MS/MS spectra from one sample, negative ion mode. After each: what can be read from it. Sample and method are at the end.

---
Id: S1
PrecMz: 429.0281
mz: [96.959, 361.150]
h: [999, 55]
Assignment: Likely inorganic or metal-containing ion. Confidence 0.80. Energy setting: 30.

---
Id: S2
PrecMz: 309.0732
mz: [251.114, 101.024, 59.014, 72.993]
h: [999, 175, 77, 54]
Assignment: Low-mass fragments fit 101.024 C4H5O3-, 72.993 C2HO3-, 59.014 C2H3O2-. Energy setting: 30.

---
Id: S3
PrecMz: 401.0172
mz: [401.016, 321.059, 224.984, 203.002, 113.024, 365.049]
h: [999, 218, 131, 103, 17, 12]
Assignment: Neutral losses: SO3 to 321.059, C6H8O6 to 224.984. Low-mass fragments fit 113.024 C5H5O3-. Ranked ion formulas (unconfirmed): C10H15N2O11P2- (score 0.42, explains 93%). Energy setting: 20.

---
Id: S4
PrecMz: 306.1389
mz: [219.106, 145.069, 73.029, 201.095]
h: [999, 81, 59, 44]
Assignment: Tentative composition C13H24NO5S-. Confidence 0.58. Energy setting: 40.
Peaks:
- m/z 219.106 C10H19O3S-
- m/z 201.095 C10H17O2S-
- m/z 145.069 C7H13OS-
- m/z 73.029 C3H5O2-

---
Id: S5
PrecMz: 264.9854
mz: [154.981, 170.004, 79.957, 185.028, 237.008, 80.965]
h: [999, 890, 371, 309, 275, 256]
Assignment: Tentative composition C8H9O6S2-. Confidence 0.70. Energy setting: 40.
Candidates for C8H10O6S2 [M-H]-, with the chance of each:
- 2,5-dimethylbenzene-1,4-disulfonic acid, Cc1cc(S(=O)(=O)O)c(C)cc1S(=O)(=O)O, p=0.10
- 4,6-dimethylbenzene-1,3-disulfonic acid, Cc1cc(C)c(S(=O)(=O)O)cc1S(=O)(=O)O, p=0.06
- not listed, p=0.84
Peaks:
- m/z 185.028 C8H9O3S-
- m/z 170.004 C7H6O3S-•
- m/z 80.965 HO3S-

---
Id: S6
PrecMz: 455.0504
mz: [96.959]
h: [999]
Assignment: Likely inorganic or metal-containing ion. This scan alone may not settle the call. Confidence 0.78. Energy setting: 20.

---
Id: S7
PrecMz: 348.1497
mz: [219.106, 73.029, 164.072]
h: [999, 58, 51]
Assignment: Ion C15H26NO6S-, likely [M-H]- of C15H27NO6S; structure open. Likely class: Carboxylic acids and derivatives. Confidence 0.88. Energy setting: 40.
Peaks:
- m/z 219.106 C10H19O3S-
- m/z 164.072 C9H10NO2-
- m/z 73.029 C3H5O2-

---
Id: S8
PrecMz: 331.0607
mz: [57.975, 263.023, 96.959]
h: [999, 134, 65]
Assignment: [M-H]- of C12H16N2O7S; best candidate, uncertain: COC(=O)Cc1cn(C2OC(CO)C(O)C2O)c(=S)[nH]c1=O. Confidence 0.60. Energy setting: 25.
Candidates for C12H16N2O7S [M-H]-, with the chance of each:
- COC(=O)Cc1cn(C2OC(CO)C(O)C2O)c(=S)[nH]c1=O, p=0.60
- not listed, p=0.40
Peaks:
- m/z 263.023 C9H11O7S-
- m/z 96.959 HO4S-
- m/z 57.975 CNS-

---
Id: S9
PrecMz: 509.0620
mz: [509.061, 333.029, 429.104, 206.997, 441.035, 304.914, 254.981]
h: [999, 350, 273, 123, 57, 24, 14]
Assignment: Neutral losses: SO3 to 429.104, C6H8O6 to 333.029. Energy setting: 15.

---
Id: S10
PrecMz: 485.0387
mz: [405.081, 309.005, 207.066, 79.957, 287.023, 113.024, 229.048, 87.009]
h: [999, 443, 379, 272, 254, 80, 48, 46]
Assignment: Likely metal adduct ion. Confidence 0.51. Energy setting: 40.

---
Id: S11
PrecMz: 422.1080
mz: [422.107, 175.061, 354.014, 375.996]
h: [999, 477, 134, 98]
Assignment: Ranked ion formulas (unconfirmed): C12H25NO13P- (score 0.25, explains 45%); C19H20NO10- (score 0.09, explains 45%). Energy setting: 10.

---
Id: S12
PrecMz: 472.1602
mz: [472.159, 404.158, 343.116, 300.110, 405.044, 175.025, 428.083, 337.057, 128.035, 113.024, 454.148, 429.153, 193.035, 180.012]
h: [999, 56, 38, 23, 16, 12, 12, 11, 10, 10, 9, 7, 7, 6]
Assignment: Tentative composition C20H22N7O7-. Confidence 0.55. Energy setting: 15.
Candidates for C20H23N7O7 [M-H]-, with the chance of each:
- 10-Formyltetrahydrofolate, Nc1nc2c(c(=O)[nH]1)NC(CN(C=O)c1ccc(C(=O)NC(CCC(=O)O)C(=O)O)cc1)CN2, p=0.30
- Folinic acid, Nc1nc(=O)c2c([nH]1)NCC(CNc1ccc(C(=O)NC(CCC(=O)O)C(=O)O)cc1)N2C=O, p=0.05
- N=c1nc(O)c2c([nH]1)N=CC(CNc1ccc(C(=O)NC(CCC(=O)O)C(=O)O)cc1)N2CO, p=0.04
- CN1C(=O)c2nc(N)nc(=O)n2CC1CNc1ccc(C(=O)NC(CCC(=O)O)C(=O)O)cc1, p=0.03
- not listed, p=0.58
Peaks:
- m/z 472.159 precursor
- m/z 454.148 C20H20N7O6-
- m/z 429.153 C19H21N6O6-
- m/z 404.158 C18H22N5O6-
- m/z 343.116 C15H15N6O4-
- m/z 337.057 C16H9N4O5-
- m/z 193.035 C6H9O7-
- m/z 175.025 C6H7O6-
- m/z 128.035 C5H6NO3-
- m/z 113.024 C5H5O3-

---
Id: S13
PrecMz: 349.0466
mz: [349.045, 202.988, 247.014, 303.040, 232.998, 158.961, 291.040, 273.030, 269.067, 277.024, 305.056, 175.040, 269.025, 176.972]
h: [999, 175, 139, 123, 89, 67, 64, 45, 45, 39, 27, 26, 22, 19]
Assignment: Neutral losses: CO2 to 305.056, CH2O2 to 303.040, C6H10O4 to 202.988. Ranked ion formulas (unconfirmed): C10H13N4O8S- (score 0.66, explains 97%); C12H14ClN2O8- (score 0.09, explains 90%). If C10H13N4O8S-: peaks explained: 305.056 C9H13N4O6S-, 303.040 C9H11N4O6S-, 291.040 C8H11N4O6S-, 277.024 C7H9N4O6S-, 273.030 C8H9N4O5S-, 247.014 C6H7N4O5S-, 232.998 C5H5N4O5S-, 158.961 CH3O7S-. Energy setting: 25.

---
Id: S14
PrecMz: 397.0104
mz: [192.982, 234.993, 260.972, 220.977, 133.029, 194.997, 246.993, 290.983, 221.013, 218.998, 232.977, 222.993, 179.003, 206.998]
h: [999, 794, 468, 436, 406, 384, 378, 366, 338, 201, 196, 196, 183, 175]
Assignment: Neutral losses: C6H8O6 to 220.977. Ranked ion formulas (unconfirmed): C12H15O11P2- (score 0.33, explains 100%); C13H9N4O9S- (score 0.13, explains 100%). Energy setting: 40.

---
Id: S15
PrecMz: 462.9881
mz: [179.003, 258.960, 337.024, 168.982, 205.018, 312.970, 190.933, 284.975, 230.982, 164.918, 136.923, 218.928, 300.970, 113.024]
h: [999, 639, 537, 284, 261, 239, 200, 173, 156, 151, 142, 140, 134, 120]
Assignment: Likely inorganic or metal-containing ion. This scan alone may not settle the call. Confidence 0.78. Energy setting: 40.

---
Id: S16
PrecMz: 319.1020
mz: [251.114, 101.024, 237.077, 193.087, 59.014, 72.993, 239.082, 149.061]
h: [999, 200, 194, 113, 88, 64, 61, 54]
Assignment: Low-mass fragments fit 101.024 C4H5O3-, 72.993 C2HO3-, 59.014 C2H3O2-. Energy setting: 30.

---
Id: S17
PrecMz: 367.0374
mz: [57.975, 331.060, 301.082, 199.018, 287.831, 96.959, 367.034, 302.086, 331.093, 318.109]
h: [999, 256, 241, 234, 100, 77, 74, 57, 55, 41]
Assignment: [M+Cl]- of C12H16N2O7S; best candidate, uncertain: COC(=O)Cc1cn(C2OC(CO)C(O)C2O)c(=S)[nH]c1=O. This scan alone may not settle the call. Confidence 0.70. Energy setting: 25.
Candidates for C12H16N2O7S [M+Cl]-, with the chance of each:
- COC(=O)Cc1cn(C2OC(CO)C(O)C2O)c(=S)[nH]c1=O, p=0.70
- not listed, p=0.30
Peaks:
- m/z 367.034 precursor
- m/z 331.060 C12H15N2O7S-
- m/z 96.959 HO4S-
- m/z 57.975 CNS-

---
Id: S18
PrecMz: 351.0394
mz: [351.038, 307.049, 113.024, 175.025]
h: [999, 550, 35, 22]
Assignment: Neutral losses: CO2 to 307.049. Ranked ion formulas (unconfirmed): C12H15O10S- (score 0.52, explains 73%). Top candidate: [M-H]- of C12H16O10S. If C12H15O10S-: assigned ions: 307.049 C11H15O8S-, 175.025 C6H7O6-, 113.024 C5H5O3-. Energy setting: 10.

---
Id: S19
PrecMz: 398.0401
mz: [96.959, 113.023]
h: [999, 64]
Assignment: Ranked ion formulas (unconfirmed): C12H16NO12S- (score 0.19, explains 85%). Energy setting: 25.

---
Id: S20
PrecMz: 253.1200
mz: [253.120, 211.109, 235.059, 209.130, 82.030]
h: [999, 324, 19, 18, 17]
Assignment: Ion C12H17N2O4-, likely [M-H]- of C12H18N2O4; structure open. Confidence 0.74. Energy setting: 15.
Candidates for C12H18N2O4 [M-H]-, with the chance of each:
- 2-acetamido-6-(5-oxo-2H-pyrrol-1-yl)hexanoic acid, CC(=O)NC(CCCCN1CC=CC1=O)C(=O)O, p=0.10
- 2-acetamido-6-(2-oxo-3H-pyrrol-1-yl)hexanoic acid, CC(=O)NC(CCCCN1C=CCC1=O)C(=O)O, p=0.07
- not listed, p=0.83
Peaks:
- m/z 253.120 precursor
- m/z 211.109 C10H15N2O3-
- m/z 209.130 C11H17N2O2-
- m/z 82.030 C4H4NO-

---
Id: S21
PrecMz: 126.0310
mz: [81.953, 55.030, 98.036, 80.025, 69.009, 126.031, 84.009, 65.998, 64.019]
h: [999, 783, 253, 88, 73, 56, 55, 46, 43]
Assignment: Ion formula C4H4N3O2-; adduct and structure open. Confidence 1.00. Energy setting: 40.
Peaks:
- m/z 126.031 precursor
- m/z 98.036 C3H4N3O-
- m/z 84.009 C3H2NO2-
- m/z 80.025 C3H2N3-
- m/z 69.009 C2HN2O-
- m/z 65.998 C3NO-
- m/z 55.030 C2H3N2-

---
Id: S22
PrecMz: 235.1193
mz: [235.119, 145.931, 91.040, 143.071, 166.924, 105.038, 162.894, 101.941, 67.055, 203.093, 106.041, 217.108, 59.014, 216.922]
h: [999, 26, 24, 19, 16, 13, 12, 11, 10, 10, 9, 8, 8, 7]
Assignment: Tentative composition C10H19O6-. Confidence 0.68. Energy setting: 15.
Peaks:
- m/z 235.119 precursor
- m/z 217.108 C10H17O5-
- m/z 203.093 C9H15O5-
- m/z 143.071 C7H11O3-
- m/z 91.040 C3H7O3-
- m/z 67.055 C5H7-
- m/z 59.014 C2H3O2-

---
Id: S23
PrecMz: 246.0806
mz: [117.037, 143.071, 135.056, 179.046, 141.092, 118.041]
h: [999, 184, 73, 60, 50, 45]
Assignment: Neutral losses: C5H7NO3 to 117.037. Ranked ion formulas (unconfirmed): C10H16NO4S- (score 0.53, explains 71%). Top candidate: [M-H]- of C10H17NO4S. If C10H16NO4S-: assigned ions: 143.071 C7H11O3-, 141.092 C8H13O2-, 117.037 C5H9OS-. Energy setting: 25.

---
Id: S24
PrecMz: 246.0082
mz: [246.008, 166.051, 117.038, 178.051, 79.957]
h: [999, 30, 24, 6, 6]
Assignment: Tentative composition C8H8NO6S-. Confidence 0.85. Energy setting: 10.
Peaks:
- m/z 246.008 precursor
- m/z 166.051 C8H8NO3-

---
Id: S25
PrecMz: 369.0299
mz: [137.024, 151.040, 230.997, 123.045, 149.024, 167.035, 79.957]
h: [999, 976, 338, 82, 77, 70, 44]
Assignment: Tentative composition C15H13O9S-. Confidence 0.70. Energy setting: 40.
Peaks:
- m/z 230.997 C8H7O6S-
- m/z 167.035 C8H7O4-
- m/z 151.040 C8H7O3-
- m/z 149.024 C8H5O3-
- m/z 137.024 C7H5O3-
- m/z 123.045 C7H7O2-

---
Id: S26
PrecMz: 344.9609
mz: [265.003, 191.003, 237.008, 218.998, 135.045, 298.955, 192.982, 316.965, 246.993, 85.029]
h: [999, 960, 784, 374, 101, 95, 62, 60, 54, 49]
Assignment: Neutral losses: SO3 to 265.003. Ranked ion formulas (unconfirmed): C8H9O11S2- (score 0.67, explains 97%). If C8H9O11S2-: main product ions: 316.965 C7H9O10S2-, 298.955 C7H7O9S2-, 265.003 C8H9O8S-, 246.993 C8H7O7S-, 237.008 C7H9O7S-, 218.998 C7H7O6S-, 192.982 C5H5O6S-, 191.003 C6H7O5S-, 135.045 C8H7O2-, 85.029 C4H5O2-. Energy setting: 40.

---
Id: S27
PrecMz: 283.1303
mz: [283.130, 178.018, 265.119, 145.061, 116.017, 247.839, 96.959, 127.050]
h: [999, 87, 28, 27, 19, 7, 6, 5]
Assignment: Neutral losses: H2O to 265.119. Low-mass fragments fit 145.061 C5H9N2O3-. Energy setting: 10.

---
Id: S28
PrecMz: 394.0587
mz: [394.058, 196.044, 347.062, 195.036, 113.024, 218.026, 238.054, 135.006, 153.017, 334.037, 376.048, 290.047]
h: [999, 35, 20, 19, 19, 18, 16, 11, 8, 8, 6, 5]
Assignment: Neutral losses: H2O to 376.048, C2H4O2 to 334.037, C6H8O6 to 218.026. Low-mass fragments fit 113.024 C5H5O3-. Possible markers: 113.024 (hexuronic acid or hexose fragment). Energy setting: 20.

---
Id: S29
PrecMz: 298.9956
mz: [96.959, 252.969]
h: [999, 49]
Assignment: Likely inorganic or metal-containing ion. Confidence 0.80. Energy setting: 30.

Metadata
Study organism: Homo sapiens
Project: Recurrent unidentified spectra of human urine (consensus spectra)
